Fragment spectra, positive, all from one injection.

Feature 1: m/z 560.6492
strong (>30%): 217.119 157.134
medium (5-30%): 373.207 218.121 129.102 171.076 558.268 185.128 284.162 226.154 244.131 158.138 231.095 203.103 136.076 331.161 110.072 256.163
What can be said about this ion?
Small ions: 171.076 C7H11N2O3+, 157.134 C8H17N2O+, 136.076 C8H10NO+. No formula scored well. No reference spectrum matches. RT = 3.6 min

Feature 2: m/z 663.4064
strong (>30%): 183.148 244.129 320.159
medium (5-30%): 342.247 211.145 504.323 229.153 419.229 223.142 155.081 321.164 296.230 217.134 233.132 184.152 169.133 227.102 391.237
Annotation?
C33H55N6O8+; most likely C33H54N6O8 as [M+H]+. No structure assigned. This scan alone may not settle the call. RT = 6.1 min

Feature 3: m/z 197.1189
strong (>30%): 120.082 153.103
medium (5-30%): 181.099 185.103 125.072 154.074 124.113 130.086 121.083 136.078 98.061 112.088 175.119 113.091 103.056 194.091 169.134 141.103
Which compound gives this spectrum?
Small ions: 120.082 C8H10N+. No formula scored well. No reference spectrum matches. RT = 2.4 min

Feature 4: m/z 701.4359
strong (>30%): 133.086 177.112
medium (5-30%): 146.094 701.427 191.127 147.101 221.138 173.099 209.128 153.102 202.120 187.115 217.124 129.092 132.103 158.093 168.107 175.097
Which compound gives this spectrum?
Small ions: 132.103 C6H14NO2+, 129.092 C7H13O2+. No formula scored well. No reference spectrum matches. RT = 7.0 min

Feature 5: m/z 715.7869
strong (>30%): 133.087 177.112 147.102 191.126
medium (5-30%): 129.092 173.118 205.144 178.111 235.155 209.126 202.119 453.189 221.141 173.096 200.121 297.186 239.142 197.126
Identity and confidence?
Small ions: 173.118 C9H17O3+, 133.087 C6H13O3+, 129.092 C7H13O2+. No formula scored well. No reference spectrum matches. RT = 7.5 min

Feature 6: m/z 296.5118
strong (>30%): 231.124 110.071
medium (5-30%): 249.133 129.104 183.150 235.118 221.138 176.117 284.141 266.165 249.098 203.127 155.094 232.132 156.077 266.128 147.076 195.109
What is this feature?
No formula scored well. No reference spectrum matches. RT = 0.8 min

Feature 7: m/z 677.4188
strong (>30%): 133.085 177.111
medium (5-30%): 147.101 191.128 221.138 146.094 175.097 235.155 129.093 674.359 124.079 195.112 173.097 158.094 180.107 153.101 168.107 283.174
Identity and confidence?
No formula scored well. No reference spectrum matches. RT = 6.7 min

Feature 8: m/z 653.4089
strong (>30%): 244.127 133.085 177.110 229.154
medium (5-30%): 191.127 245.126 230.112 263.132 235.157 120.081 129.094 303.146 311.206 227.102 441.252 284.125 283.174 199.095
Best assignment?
Small ions: 120.081 C8H10N+. No formula scored well. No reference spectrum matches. RT = 6.3 min

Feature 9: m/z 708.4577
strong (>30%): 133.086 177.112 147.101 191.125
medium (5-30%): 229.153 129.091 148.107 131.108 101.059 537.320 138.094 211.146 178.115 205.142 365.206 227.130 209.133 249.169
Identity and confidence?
Small ions: 131.108 C7H15O2+. No formula scored well. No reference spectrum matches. RT = 7.5 min

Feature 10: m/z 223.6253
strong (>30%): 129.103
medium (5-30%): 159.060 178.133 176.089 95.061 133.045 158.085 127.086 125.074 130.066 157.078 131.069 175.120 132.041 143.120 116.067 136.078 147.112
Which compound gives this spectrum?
No formula scored well. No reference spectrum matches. RT = 1.7 min

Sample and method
Mass spectrometer: maXis
Preparation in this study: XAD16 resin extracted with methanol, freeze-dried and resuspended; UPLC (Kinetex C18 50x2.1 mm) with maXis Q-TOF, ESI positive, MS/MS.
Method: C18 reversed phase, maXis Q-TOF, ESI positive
Medium: BHI with XAD16
Run type: medium control
Extract: methanol-water (4:1)
Project: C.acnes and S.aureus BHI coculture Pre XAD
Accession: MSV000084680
